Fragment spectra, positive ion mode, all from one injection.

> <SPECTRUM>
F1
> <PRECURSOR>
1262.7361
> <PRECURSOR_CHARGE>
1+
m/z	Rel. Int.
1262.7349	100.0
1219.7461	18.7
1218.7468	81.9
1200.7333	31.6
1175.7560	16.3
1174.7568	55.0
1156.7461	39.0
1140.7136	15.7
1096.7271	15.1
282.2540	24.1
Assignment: Precursor loses CO2 to 1218.7468. Elutes at 305 s.

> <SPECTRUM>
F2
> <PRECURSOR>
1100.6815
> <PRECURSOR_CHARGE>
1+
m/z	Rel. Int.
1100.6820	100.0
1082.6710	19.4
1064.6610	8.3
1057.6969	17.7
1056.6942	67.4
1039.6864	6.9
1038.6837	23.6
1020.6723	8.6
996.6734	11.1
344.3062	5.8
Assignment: Precursor loses H2O to 1082.6710, 2 H2O to 1064.6610, CO2 to 1056.6942. Elutes at 308 s.

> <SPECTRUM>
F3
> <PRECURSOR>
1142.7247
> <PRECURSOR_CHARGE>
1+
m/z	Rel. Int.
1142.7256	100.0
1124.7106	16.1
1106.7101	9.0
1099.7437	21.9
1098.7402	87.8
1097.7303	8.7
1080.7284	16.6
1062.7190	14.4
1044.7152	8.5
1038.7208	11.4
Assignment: Tentatively Niphimycin, CNC(=N)NCCCC=CCCCC(C)CC(C)C1OC(=O)C(C)C(O)C=CC(C)C(O)CC(O)C(C)C(O)CCC(C)C(O)CC2(O)OC(CC(OC(=O)CC(=O)O)CC(O)CC(O)C(C)C(O)C=CC=CC1C)CC(O)C2O or a related isomer (C59H103N3O18, [M+H]+). Estimated probability 0.52. Elutes at 311 s.
Structure candidates for C59H103N3O18 [M+H]+, most likely first: Niphimycin, CNC(=N)NCCCC=CCCCC(C)CC(C)C1OC(=O)C(C)C(O)C=CC(C)C(O)CC(O)C(C)C(O)CCC(C)C(O)CC2(O)OC(CC(OC(=O)CC(=O)O)CC(O)CC(O)C(C)C(O)C=CC=CC1C)CC(O)C2O 0.25; Scopafungin, CC(CCCC=CCCCN(C)C(=N)N)CC(C)C1OC(=O)C(C)C(O)C=CC(C)C(O)C(C)C(O)C(C)C(O)CCCC(O)CC2(O)OC(CC(OC(=O)CC(=O)O)CC(O)CC(O)C(C)C(O)C=CC=CC1C)CC(O)C2O 0.21; niphimycin C, CN=C(N)NCCCC=CCCCC(C)CC(C)C1OC(=O)C(C)C(O)C=CC(C)C(O)CC(O)C(C)C(O)CCC(C)C(O)CC2(O)OC(CC(O)CC(OC(=O)CC(=O)O)CC(O)C(C)C(O)C=CC=CC1C)CC(O)C2O 0.11; not listed 0.43
Peaks: 1038.7208 C56H100N3O14+; 1062.7190 C58H100N3O14+ (CH4O4 lost); 1080.7284 C58H102N3O15+ (CH2O3 lost); 1098.7402 C58H104N3O16+ (CO2 lost); 1106.7101 C59H100N3O16+ (2 H2O lost); 1142.7256 precursor

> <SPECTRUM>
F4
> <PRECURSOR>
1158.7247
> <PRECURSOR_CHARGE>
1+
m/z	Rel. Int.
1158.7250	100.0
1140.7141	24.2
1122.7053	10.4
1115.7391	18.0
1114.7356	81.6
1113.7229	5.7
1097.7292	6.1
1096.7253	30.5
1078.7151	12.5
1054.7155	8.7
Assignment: Tentative composition C64H104NO17+. Another ion of the same compound would help confirm this. Elutes at 307 s.

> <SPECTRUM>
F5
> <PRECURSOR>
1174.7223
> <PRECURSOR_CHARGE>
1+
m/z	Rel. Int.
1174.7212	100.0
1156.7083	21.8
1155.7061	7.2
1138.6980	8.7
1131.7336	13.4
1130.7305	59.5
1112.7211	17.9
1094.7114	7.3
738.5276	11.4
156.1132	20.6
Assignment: Precursor loses CO2 to 1130.7305. By mass alone: 156.1132 C7H14N3O+. Elutes at 318 s.

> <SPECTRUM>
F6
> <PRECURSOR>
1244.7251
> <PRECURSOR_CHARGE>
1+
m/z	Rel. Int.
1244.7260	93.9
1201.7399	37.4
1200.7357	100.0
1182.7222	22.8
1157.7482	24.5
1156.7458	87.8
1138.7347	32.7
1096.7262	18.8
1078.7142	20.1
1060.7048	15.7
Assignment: Precursor loses CO2 to 1200.7357. Elutes at 305 s.

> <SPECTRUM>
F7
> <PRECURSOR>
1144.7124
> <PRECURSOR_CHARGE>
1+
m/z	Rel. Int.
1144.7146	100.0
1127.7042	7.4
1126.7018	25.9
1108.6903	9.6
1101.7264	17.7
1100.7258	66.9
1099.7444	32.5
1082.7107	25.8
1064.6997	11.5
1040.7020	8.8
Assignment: Precursor loses H2O to 1126.7018, 2 H2O to 1108.6903, CO2 to 1100.7258. Elutes at 304 s.

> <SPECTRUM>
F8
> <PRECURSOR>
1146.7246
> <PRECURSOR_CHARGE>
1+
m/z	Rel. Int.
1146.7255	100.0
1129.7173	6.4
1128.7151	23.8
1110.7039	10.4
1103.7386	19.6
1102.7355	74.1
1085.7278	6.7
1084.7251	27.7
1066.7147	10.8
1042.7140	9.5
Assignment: Tentative composition C58H104N3O19+. Another ion of the same compound would help confirm this. Estimated probability 0.74. Elutes at 317 s.
Peaks: 1042.7140 C55H100N3O15+; 1066.7147 C57H100N3O15+ (CH4O4 lost); 1084.7251 C57H102N3O16+ (CH2O3 lost); 1102.7355 C57H104N3O17+ (CO2 lost); 1110.7039 C58H100N3O17+ (2 H2O lost); 1128.7151 C58H102N3O18+ (H2O lost); 1146.7255 precursor

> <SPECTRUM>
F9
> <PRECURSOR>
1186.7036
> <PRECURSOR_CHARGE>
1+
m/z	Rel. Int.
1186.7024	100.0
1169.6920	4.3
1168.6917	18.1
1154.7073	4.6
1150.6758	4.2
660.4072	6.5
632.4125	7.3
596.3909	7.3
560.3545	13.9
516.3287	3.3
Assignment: Precursor loses H2O to 1168.6917. Elutes at 305 s.

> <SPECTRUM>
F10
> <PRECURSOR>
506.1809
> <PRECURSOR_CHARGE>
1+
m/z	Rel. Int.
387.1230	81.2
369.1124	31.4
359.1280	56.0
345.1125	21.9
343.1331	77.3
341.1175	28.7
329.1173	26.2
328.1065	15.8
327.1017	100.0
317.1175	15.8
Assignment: Ion C28H28NO8+, likely [M+H]+ of C28H27NO8; structure open. Estimated probability 0.85. Elutes at 308 s.
Peaks: 317.1175 C21H17O3+; 327.1017 C22H15O3+; 329.1173 C22H17O3+; 341.1175 C23H17O3+; 343.1331 C23H19O3+; 345.1125 C22H17O4+; 359.1280 C23H19O4+; 369.1124 C24H17O4+; 387.1230 C24H19O5+

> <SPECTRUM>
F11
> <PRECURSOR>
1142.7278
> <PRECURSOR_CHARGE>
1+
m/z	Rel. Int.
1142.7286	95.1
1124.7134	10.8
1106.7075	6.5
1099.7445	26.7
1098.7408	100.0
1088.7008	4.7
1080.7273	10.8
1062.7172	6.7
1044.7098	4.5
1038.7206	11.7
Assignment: Tentatively Niphimycin, CNC(=N)NCCCC=CCCCC(C)CC(C)C1OC(=O)C(C)C(O)C=CC(C)C(O)CC(O)C(C)C(O)CCC(C)C(O)CC2(O)OC(CC(OC(=O)CC(=O)O)CC(O)CC(O)C(C)C(O)C=CC=CC1C)CC(O)C2O or a related isomer (C59H103N3O18, [M+H]+). Estimated probability 0.52. Elutes at 304 s.
Structure candidates for C59H103N3O18 [M+H]+, most likely first: Niphimycin, CNC(=N)NCCCC=CCCCC(C)CC(C)C1OC(=O)C(C)C(O)C=CC(C)C(O)CC(O)C(C)C(O)CCC(C)C(O)CC2(O)OC(CC(OC(=O)CC(=O)O)CC(O)CC(O)C(C)C(O)C=CC=CC1C)CC(O)C2O 0.25; Scopafungin, CC(CCCC=CCCCN(C)C(=N)N)CC(C)C1OC(=O)C(C)C(O)C=CC(C)C(O)C(C)C(O)C(C)C(O)CCCC(O)CC2(O)OC(CC(OC(=O)CC(=O)O)CC(O)CC(O)C(C)C(O)C=CC=CC1C)CC(O)C2O 0.21; niphimycin C, CN=C(N)NCCCC=CCCCC(C)CC(C)C1OC(=O)C(C)C(O)C=CC(C)C(O)CC(O)C(C)C(O)CCC(C)C(O)CC2(O)OC(CC(O)CC(OC(=O)CC(=O)O)CC(O)C(C)C(O)C=CC=CC1C)CC(O)C2O 0.11; not listed 0.43
Peaks: 1038.7206 C56H100N3O14+; 1044.7098 C58H98N3O13+ (CH6O5 lost); 1088.7008 C59H98N3O15+ (3 H2O lost); 1098.7408 C58H104N3O16+ (CO2 lost); 1106.7075 C59H100N3O16+ (2 H2O lost); 1142.7286 precursor

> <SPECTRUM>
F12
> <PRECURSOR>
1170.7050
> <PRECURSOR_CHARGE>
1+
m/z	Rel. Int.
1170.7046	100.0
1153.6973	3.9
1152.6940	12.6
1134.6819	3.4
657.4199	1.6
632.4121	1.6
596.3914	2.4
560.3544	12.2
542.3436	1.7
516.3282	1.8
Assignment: Precursor loses H2O to 1152.6940, 2 H2O to 1134.6819. Elutes at 311 s.

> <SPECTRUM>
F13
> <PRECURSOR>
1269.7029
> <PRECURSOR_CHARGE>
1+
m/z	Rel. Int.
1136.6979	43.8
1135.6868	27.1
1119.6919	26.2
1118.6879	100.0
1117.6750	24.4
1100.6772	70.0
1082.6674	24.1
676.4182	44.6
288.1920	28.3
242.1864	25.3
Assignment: No confident match or formula. Elutes at 304 s.

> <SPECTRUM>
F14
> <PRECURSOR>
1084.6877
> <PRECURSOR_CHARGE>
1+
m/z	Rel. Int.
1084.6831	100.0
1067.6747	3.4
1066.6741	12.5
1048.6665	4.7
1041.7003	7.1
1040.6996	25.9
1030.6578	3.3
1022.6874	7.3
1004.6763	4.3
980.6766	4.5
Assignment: Tentative composition C56H98N3O17+. Another ion of the same compound would help confirm this. Estimated probability 0.60. Elutes at 313 s.
Peaks: 980.6766 C53H94N3O13+; 1004.6763 C55H94N3O13+ (CH4O4 lost); 1022.6874 C55H96N3O14+ (CH2O3 lost); 1030.6578 C56H92N3O14+ (3 H2O lost); 1040.6996 C55H98N3O15+ (CO2 lost); 1048.6665 C56H94N3O15+ (2 H2O lost); 1084.6831 precursor

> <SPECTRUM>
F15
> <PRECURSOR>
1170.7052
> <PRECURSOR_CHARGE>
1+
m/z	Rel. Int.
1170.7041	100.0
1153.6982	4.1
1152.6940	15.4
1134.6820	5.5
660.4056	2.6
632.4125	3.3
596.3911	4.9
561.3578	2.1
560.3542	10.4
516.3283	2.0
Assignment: Precursor loses H2O to 1152.6940, 2 H2O to 1134.6820. Elutes at 316 s.

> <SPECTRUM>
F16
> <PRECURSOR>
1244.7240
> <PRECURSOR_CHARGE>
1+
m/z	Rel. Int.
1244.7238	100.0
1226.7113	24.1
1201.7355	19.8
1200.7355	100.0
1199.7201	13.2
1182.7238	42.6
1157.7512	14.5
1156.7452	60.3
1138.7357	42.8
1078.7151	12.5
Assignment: Precursor loses H2O to 1226.7113, CO2 to 1200.7355. Elutes at 317 s.

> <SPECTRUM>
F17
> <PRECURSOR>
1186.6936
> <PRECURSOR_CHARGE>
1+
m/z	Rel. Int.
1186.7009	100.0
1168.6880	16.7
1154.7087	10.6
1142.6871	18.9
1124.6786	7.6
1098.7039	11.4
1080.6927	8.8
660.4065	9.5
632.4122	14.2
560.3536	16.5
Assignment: Unassigned. Elutes at 319 s.

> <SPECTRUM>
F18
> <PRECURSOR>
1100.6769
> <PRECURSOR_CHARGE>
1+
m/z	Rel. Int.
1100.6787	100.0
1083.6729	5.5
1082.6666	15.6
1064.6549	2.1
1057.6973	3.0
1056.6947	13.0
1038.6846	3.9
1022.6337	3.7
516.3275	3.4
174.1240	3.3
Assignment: Precursor loses H2O to 1082.6666, 2 H2O to 1064.6549. By mass alone: 174.1240 C7H16N3O2+. Elutes at 306 s.

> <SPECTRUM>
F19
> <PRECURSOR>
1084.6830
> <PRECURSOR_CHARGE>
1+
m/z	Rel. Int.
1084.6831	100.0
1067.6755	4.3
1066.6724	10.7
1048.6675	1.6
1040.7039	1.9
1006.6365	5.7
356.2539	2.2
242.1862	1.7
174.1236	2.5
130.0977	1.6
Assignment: Precursor loses H2O to 1066.6724, C6H6 to 1006.6365. By mass alone: 174.1236 C7H16N3O2+, 130.0977 C5H12N3O+. Elutes at 308 s.

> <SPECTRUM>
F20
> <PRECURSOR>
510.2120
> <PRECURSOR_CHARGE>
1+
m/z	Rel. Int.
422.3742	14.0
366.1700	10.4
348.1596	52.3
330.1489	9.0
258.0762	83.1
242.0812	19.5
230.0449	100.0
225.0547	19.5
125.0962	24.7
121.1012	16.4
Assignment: Likely Hygrocin D, CCC1C=CC(O)C(C)OC(=O)C(C)=CC2C(=O)NC3=CC(=O)c4c(cc(C)c(O)c4C(=O)CC1)C32O or a close isomer (C28H31NO8, [M+H]+). Estimated probability 0.76. Elutes at 306 s.
Peaks: 121.1012 C9H13+; 125.0962 C8H13O+; 225.0547 C14H9O3+; 230.0449 C12H8NO4+; 242.0812 C14H12NO3+; 258.0762 C14H12NO4+; 330.1489 C22H20NO2+; 348.1596 C22H22NO3+; 366.1700 C22H24NO4+

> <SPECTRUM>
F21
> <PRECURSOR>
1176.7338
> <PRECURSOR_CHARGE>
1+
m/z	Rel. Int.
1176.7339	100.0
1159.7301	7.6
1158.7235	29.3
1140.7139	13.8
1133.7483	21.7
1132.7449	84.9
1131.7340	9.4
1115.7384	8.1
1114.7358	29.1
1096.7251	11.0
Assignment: Precursor loses H2O to 1158.7235, 2 H2O to 1140.7139, CO2 to 1132.7449. Elutes at 311 s.

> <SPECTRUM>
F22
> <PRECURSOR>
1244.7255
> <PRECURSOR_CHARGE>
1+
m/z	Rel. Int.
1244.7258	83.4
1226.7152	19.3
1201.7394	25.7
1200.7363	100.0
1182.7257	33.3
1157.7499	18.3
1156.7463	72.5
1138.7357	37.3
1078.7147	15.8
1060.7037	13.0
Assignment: Precursor loses H2O to 1226.7152, CO2 to 1200.7363. Elutes at 311 s.

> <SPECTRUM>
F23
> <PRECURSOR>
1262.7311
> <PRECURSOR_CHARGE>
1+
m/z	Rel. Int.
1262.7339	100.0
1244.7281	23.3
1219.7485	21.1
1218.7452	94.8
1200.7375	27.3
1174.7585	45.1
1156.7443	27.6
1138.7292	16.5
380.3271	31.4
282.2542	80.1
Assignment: Precursor loses CO2 to 1218.7452. Elutes at 314 s.

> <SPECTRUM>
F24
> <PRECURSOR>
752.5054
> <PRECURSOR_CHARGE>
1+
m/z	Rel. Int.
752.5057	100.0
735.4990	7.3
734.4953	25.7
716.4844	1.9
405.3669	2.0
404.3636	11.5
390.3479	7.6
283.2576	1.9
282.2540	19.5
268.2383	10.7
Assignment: Precursor loses H2O to 734.4953. Elutes at 315 s.

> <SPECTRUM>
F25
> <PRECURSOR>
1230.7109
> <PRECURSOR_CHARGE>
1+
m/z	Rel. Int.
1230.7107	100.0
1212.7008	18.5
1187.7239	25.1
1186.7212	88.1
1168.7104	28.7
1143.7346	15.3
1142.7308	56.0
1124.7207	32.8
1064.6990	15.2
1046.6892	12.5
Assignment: Precursor loses H2O to 1212.7008, CO2 to 1186.7212. Elutes at 306 s.

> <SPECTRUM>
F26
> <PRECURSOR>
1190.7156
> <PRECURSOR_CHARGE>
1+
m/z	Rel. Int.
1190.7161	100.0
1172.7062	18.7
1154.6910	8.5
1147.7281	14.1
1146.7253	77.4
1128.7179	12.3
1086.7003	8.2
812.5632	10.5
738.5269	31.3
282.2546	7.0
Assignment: Precursor loses H2O to 1172.7062, CO2 to 1146.7253. Elutes at 315 s.

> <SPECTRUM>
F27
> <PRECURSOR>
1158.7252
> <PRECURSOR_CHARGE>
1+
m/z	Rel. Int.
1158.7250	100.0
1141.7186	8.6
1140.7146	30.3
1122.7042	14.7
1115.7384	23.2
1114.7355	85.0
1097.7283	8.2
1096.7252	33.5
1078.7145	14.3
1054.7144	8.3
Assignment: Precursor loses H2O to 1140.7146, 2 H2O to 1122.7042, CO2 to 1114.7355. Elutes at 314 s.

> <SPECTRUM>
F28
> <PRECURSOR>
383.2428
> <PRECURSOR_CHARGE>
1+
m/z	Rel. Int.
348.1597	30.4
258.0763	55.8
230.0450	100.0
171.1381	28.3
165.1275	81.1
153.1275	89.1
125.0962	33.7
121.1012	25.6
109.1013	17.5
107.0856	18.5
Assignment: Ion C21H35O6+, likely [M+H]+ of C21H34O6; structure open. Estimated probability 0.91. Elutes at 306 s.
Peaks: 107.0856 C8H11+; 109.1013 C8H13+; 121.1012 C9H13+; 125.0962 C8H13O+; 153.1275 C10H17O+; 165.1275 C11H17O+; 171.1381 C10H19O2+

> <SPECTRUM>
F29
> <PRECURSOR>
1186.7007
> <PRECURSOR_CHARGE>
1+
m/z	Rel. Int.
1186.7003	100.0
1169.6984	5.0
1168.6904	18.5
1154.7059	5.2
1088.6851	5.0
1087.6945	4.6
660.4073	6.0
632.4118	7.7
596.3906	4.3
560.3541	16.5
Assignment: Precursor loses H2O to 1168.6904. Elutes at 307 s.

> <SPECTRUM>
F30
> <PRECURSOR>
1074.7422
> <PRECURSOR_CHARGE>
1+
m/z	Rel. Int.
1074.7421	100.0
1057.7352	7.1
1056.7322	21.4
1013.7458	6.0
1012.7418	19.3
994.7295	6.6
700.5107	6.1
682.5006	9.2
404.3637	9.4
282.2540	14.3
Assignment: Precursor loses H2O to 1056.7322. Elutes at 318 s.

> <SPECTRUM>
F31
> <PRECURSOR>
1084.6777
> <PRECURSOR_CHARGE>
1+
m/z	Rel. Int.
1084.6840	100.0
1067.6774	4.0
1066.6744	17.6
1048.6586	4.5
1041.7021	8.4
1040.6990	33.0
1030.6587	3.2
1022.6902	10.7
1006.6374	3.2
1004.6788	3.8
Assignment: Precursor loses 2 H2O to 1048.6586. Elutes at 312 s.

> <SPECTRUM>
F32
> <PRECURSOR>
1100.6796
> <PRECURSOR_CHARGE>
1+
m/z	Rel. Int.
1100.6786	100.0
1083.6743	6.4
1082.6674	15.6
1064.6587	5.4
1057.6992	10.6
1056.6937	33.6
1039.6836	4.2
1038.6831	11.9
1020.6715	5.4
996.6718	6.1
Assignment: Precursor loses H2O to 1082.6674, 2 H2O to 1064.6587. Elutes at 314 s.

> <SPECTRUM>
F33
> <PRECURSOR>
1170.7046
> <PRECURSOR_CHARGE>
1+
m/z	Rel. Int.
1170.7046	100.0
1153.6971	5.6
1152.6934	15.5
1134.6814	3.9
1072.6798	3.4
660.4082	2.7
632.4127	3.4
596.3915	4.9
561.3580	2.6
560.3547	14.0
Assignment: Precursor loses H2O to 1152.6934, 2 H2O to 1134.6814. Elutes at 305 s.

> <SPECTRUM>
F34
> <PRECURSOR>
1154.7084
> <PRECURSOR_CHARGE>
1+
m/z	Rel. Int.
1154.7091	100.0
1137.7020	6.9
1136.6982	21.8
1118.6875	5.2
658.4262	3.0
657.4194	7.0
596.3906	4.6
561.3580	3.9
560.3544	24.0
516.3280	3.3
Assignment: Ion C63H100N3O16+, likely [M+H]+ of C63H99N3O16; structure open. Estimated probability 0.73. Elutes at 312 s.
Peaks: 658.4262 C33H60N3O10+; 1118.6875 C63H96N3O14+ (2 H2O lost); 1136.6982 C63H98N3O15+ (H2O lost); 1154.7091 precursor

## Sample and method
Sample origin: Streptomyces sp.
MS platform: Q Exactive
Preparation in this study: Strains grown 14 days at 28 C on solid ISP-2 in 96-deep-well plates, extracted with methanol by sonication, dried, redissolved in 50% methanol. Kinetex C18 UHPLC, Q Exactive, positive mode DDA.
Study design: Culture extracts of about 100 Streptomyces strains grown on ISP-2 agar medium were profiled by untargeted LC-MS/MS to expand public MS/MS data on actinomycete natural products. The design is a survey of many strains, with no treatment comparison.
This injection: time: 14 days; material: culture extract; extract: methanol; medium: ISP-2 agar; method: C18 reversed phase, positive mode DDA, Q Exactive
Study: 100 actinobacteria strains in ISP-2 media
Keywords: Streptomyces, Natural Products, Actinobacteria
